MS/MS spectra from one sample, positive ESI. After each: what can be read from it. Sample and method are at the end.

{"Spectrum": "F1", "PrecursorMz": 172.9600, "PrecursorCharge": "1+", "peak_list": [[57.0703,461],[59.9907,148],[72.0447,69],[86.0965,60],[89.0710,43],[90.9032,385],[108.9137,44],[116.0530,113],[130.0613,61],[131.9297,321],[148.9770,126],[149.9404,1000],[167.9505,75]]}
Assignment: Reads as inorganic or metal-containing ion. A better scan would help confirm this. RT = 550 s

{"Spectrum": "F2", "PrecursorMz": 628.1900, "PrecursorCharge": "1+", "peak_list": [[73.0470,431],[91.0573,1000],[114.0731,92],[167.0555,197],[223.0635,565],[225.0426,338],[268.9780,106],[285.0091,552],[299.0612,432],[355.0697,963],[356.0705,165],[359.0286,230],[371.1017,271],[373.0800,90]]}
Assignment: Reads as siloxane background ion. RT = 554 s

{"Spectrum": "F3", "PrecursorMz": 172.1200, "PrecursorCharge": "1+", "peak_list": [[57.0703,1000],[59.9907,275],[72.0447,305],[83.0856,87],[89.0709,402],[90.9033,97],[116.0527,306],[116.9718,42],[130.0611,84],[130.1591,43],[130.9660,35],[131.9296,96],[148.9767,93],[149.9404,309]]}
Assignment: Low-mass fragments fit 89.0709 C3H9N2O+. No confident formula. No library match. RT = 548 s

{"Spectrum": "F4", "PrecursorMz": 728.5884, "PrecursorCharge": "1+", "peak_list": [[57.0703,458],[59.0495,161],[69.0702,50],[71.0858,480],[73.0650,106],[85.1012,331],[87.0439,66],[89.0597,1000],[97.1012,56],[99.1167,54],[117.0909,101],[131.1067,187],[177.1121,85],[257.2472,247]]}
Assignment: Tentatively CCCCCCCCCCCCCCCCCCOCCOCCOCCOCCOCCOCCOCCOCCOCCOCCO or a related isomer (C38H78O11, [M+NH4]+). Class: Organooxygen compounds. RT = 548 s.
Ranked candidates for C38H78O11 [M+NH4]+: CCCCCCCCCCCCCCCCCCOCCOCCOCCOCCOCCOCCOCCOCCOCCOCCO, p=0.67; other, p=0.33
Annotated peaks: 57.0703 C4H9+; 59.0495 C3H7O+; 69.0702 C5H9+; 71.0858 C5H11+; 73.0650 C4H9O+; 85.1012 C6H13+; 87.0439 C4H7O2+; 97.1012 C7H13+; 99.1167 C7H15+; 117.0909 C6H13O2+; 131.1067 C7H15O2+; 257.2472 C16H33O2+

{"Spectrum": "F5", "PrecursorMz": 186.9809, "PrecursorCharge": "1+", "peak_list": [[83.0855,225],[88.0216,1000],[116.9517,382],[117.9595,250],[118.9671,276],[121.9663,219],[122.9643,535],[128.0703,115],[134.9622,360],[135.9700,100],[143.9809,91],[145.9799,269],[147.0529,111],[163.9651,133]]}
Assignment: Reads as inorganic or metal-containing ion. RT = 547 s

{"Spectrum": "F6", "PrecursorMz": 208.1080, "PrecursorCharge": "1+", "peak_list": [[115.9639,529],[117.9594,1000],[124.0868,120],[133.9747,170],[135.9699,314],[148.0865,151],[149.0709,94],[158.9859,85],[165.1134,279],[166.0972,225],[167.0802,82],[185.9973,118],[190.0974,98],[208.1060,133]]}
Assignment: The ion is C10H14N3O2+. This ion alone may not settle the call. Much of the strong signal is not assigned to this ion. RT = 556 s

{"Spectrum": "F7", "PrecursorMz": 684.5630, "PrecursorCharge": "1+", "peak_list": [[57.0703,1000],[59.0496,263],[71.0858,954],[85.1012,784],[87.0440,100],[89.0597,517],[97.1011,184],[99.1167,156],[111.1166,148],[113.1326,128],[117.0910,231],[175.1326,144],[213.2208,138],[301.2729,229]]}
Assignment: Likely formula C36H74O10 ([M+NH4]+, ion C36H78NO10+). Class: Organooxygen compounds. RT = 550 s.
Ranked candidates for C36H74O10 [M+NH4]+: CCCCCCCCCCCCOCC(C)OCC(C)OCC(C)OCC(C)OCC(C)OCC(C)OCCOCCOCCO, p=0.23; CCCCCCCCCCCCCCCCCCOCCOCCOCCOCCOCCOCCOCCOCCOCCO, p=0.06; CCCCCCCCCCCCCCOCC(C)OCC(C)OCC(C)OCC(C)OCCOCCOCCOCCOCCO, p=0.04; other, p=0.67
Annotated peaks: 57.0703 C4H9+; 59.0496 C3H7O+; 71.0858 C5H11+; 85.1012 C6H13+; 87.0440 C4H7O2+; 97.1011 C7H13+; 99.1167 C7H15+; 111.1166 C8H15+; 113.1326 C8H17+; 117.0910 C6H13O2+; 175.1326 C9H19O3+; 213.2208 C14H29O+; 301.2729 C18H37O3+

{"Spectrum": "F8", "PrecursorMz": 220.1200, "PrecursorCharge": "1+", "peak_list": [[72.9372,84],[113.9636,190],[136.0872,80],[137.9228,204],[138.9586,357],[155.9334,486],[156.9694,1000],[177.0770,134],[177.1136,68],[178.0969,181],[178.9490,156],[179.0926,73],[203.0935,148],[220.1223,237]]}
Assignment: Losses from the precursor: NH3 to 203.0935. Low-mass fragments fit 136.0872 C7H10N3+. No confident formula. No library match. RT = 552 s

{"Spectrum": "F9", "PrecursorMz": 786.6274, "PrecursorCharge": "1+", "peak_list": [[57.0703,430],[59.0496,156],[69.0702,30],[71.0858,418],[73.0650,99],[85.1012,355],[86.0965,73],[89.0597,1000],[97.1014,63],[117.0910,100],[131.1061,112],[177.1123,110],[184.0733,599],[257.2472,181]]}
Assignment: Low-mass fragments fit 117.0910 C6H13O2+, 97.1014 C7H13+, 89.0597 C4H9O2+, 86.0965 C5H12N+, 85.1012 C6H13+, 73.0650 C4H9O+, 71.0858 C5H11+, 59.0496 C3H7O+, 57.0703 C4H9+. Often a marker: 89.0597 (polyethylene glycol unit); isomers are possible. No confident formula. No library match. RT = 556 s

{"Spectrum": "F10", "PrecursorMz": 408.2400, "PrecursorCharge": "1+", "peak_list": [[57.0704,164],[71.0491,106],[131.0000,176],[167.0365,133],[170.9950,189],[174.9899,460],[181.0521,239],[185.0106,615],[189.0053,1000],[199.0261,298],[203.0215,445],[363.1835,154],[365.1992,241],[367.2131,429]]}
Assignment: Losses from the precursor: C2H7N to 363.1835. Low-mass fragments fit 71.0491 C4H7O+, 57.0704 C4H9+. No confident formula. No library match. RT = 554 s

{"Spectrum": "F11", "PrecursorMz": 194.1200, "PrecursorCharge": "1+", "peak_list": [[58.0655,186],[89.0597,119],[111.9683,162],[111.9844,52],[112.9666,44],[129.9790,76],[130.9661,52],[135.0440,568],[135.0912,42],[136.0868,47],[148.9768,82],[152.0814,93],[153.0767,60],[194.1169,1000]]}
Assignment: Likely formula C11H15NO2 ([M+H]+, ion C11H16NO2+). RT = 548 s.
Annotated peaks: 58.0655 C3H8N+; 135.0440 C8H7O2+ loss of C3H9N; 194.1169 C11H16NO2+ (precursor)

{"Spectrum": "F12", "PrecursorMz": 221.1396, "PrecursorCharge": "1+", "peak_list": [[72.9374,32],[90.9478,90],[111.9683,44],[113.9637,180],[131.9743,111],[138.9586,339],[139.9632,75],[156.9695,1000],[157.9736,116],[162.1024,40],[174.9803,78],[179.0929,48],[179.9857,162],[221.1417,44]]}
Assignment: Reads as inorganic or metal-containing ion. RT = 548 s

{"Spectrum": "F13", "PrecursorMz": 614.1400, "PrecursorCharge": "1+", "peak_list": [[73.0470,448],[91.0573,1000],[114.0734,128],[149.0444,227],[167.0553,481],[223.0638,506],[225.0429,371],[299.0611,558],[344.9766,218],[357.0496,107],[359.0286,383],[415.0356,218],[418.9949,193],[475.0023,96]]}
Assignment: Reads as siloxane background ion. RT = 554 s

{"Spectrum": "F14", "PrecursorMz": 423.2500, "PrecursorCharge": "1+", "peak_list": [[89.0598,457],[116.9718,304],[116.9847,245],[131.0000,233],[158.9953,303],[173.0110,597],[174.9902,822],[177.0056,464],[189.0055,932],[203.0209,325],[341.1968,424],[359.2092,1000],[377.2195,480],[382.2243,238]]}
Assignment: Low-mass fragments fit 89.0598 C4H9O2+. Often a marker: 89.0598 (polyethylene glycol unit); isomers are possible. No confident formula. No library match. RT = 549 s

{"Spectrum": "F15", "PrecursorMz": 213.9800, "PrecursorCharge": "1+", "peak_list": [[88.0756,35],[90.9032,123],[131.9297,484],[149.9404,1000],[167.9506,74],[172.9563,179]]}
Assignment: Reads as inorganic or metal-containing ion. RT = 552 s

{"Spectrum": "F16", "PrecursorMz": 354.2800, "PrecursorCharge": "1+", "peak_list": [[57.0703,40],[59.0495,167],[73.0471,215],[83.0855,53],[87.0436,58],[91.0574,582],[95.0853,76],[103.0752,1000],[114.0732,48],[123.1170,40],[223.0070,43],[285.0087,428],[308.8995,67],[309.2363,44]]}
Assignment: Low-mass fragments fit 103.0752 C5H11O2+, 95.0853 C7H11+, 87.0436 C4H7O2+, 83.0855 C6H11+, 59.0495 C3H7O+. No confident formula. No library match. RT = 553 s

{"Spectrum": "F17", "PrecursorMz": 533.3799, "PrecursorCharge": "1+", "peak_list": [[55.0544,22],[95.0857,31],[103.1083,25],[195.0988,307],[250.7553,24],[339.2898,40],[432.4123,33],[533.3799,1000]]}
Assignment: Tentative composition C30H54NaO6+. RT = 556 s.
Annotated peaks: 55.0544 C4H7+; 95.0857 C7H11+; 195.0988 C9H16NaO3+; 339.2898 C21H39O3+; 533.3799 C30H54NaO6+ (precursor)

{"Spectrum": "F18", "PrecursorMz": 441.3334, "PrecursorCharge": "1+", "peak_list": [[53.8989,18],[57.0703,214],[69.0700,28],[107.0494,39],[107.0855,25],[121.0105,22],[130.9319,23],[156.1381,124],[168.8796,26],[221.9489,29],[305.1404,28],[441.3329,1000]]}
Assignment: Low-mass fragments fit 156.1381 C9H18NO+, 107.0855 C8H11+, 107.0494 C7H7O+, 69.0700 C5H9+, 57.0703 C4H9+. Formula candidates: C24H45N2O5+ (score 0.11, explains 59%). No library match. RT = 551 s

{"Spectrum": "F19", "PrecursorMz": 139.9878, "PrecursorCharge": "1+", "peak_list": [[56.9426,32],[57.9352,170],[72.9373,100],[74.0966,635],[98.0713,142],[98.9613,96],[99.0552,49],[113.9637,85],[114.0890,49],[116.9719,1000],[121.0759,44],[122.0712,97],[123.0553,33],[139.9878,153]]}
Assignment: Reads as inorganic or metal-containing ion. A better scan would help confirm this. RT = 550 s

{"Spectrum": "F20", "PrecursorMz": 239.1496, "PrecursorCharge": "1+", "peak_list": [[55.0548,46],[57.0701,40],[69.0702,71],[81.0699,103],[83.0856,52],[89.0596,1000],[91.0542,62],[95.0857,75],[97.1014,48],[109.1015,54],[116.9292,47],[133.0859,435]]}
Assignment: [M+H]+ of C10H22O6; best candidate, uncertain: pentaethylene glycol, OCCOCCOCCOCCOCCO. Class: Organooxygen compounds. RT = 546 s.
Ranked candidates for C10H22O6 [M+H]+: pentaethylene glycol, OCCOCCOCCOCCOCCO, p=0.66; other, p=0.34
Annotated peaks: 55.0548 C4H7+; 69.0702 C5H9+; 81.0699 C6H9+; 83.0856 C6H11+; 89.0596 C4H9O2+; 91.0542 C7H7+; 95.0857 C7H11+; 97.1014 C7H13+; 109.1015 C8H13+; 133.0859 C6H13O3+

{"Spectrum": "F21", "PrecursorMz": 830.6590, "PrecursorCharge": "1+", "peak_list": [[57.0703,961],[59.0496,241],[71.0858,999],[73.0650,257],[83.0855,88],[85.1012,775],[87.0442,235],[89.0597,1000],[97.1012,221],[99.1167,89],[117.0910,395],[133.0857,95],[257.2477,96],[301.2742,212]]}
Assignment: Tentative composition C43H92NO13+. RT = 554 s.
Annotated peaks: 57.0703 C4H9+; 59.0496 C3H7O+; 71.0858 C5H11+; 73.0650 C4H9O+; 83.0855 C6H11+; 85.1012 C6H13+; 87.0442 C4H7O2+; 89.0597 C4H9O2+; 97.1012 C7H13+; 99.1167 C7H15+; 117.0910 C6H13O2+; 133.0857 C6H13O3+; 257.2477 C16H33O2+; 301.2742 C18H37O3+

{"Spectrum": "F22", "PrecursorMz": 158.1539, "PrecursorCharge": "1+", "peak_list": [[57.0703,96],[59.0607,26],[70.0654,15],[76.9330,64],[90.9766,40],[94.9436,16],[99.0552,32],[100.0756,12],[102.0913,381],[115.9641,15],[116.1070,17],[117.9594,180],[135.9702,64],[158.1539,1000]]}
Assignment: Likely formula C9H19NO ([M+H]+, ion C9H20NO+). RT = 557 s.
Ranked candidates for C9H19NO [M+H]+: N-(2-methylpropyl)pentanamide, CCCCC(=O)NCC(C)C, p=0.04; 3-methyl-N-(2-methylpropyl)butanamide, CC(C)CNC(=O)CC(C)C, p=0.03; N,N-dibutylformamide, CCCCN(C=O)CCCC, p=0.03; other, p=0.90
Annotated peaks: 57.0703 C4H9+; 102.0913 C5H12NO+ loss of C4H8; 116.1070 C6H14NO+ loss of C3H6; 158.1539 C9H20NO+ (precursor)

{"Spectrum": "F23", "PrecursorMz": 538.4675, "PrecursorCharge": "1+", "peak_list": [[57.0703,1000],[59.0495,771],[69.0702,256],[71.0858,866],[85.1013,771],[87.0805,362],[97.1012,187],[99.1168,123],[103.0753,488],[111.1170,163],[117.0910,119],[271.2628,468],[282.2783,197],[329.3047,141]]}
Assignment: Tentatively CCCCCCCCCCCCCOCC(C)OCC(C)OCC(C)OCC(C)OCCOCCO or a related isomer (C29H60O7, [M+NH4]+). Class: Organooxygen compounds. RT = 549 s.
Annotated peaks: 57.0703 C4H9+; 59.0495 C3H7O+; 69.0702 C5H9+; 71.0858 C5H11+; 85.1013 C6H13+; 87.0805 C5H11O+; 97.1012 C7H13+; 99.1168 C7H15+; 103.0753 C5H11O2+; 111.1170 C8H15+; 117.0910 C6H13O2+; 271.2628 C17H35O2+; 282.2783 C18H36NO+

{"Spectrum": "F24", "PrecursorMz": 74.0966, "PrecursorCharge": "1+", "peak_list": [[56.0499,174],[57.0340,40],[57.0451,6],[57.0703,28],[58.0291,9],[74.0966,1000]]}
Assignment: Tentative composition C4H12N+. RT = 552 s

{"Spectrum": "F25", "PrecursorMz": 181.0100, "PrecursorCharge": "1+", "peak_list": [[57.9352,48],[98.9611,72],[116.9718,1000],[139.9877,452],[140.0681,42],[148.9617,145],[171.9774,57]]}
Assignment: Reads as inorganic or metal-containing ion. RT = 546 s

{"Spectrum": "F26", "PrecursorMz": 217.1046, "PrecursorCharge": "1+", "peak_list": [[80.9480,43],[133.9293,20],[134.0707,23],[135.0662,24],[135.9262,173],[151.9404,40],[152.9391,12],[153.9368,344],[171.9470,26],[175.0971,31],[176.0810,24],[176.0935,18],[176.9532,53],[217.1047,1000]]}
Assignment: Reads as inorganic or metal-containing ion. A better scan would help confirm this. RT = 549 s

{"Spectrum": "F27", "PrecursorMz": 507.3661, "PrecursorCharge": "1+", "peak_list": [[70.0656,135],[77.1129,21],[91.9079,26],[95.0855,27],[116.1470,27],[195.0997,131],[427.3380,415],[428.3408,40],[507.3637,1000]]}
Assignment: Low-mass fragments fit 95.0855 C7H11+, 70.0656 C4H8N+. Often a marker: 70.0656 (proline immonium); isomers are possible. No confident formula. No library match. RT = 551 s

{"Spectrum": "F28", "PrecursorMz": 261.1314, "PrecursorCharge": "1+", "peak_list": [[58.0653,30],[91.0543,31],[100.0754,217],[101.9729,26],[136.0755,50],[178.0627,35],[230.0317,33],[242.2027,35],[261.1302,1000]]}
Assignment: Tentative composition C10H22NaO6+. This ion alone may not settle the call. RT = 551 s

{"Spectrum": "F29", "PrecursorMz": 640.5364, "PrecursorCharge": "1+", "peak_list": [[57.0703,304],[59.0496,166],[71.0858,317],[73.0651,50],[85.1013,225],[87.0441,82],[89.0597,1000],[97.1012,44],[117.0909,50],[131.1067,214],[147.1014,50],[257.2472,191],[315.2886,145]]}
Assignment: Likely formula C34H70O9 ([M+NH4]+, ion C34H74NO9+). Class: Organooxygen compounds. RT = 554 s.
Ranked candidates for C34H70O9 [M+NH4]+: CCCCCCCCCCCCOCC(C)OCC(C)OCC(C)OCC(C)OCC(C)OCC(C)OCCOCCO, p=0.24; CCCCCCCCCCCCCOCC(C)OCC(C)OCC(C)OCC(C)OCC(C)OCCOCCOCCO, p=0.04; other, p=0.72
Annotated peaks: 57.0703 C4H9+; 59.0496 C3H7O+; 71.0858 C5H11+; 73.0651 C4H9O+; 85.1013 C6H13+; 87.0441 C4H7O2+; 97.1012 C7H13+; 117.0909 C6H13O2+; 131.1067 C7H15O2+; 147.1014 C7H15O3+; 257.2472 C16H33O2+; 315.2886 C19H39O3+

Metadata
Species: Escherichia coli
Mass spectrometer: Q Exactive
Preparation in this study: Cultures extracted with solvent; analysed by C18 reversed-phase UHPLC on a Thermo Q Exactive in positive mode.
Method: C18 RP-UHPLC positive, Q Exactive
Dataset: cheese cultures - Jan 2018
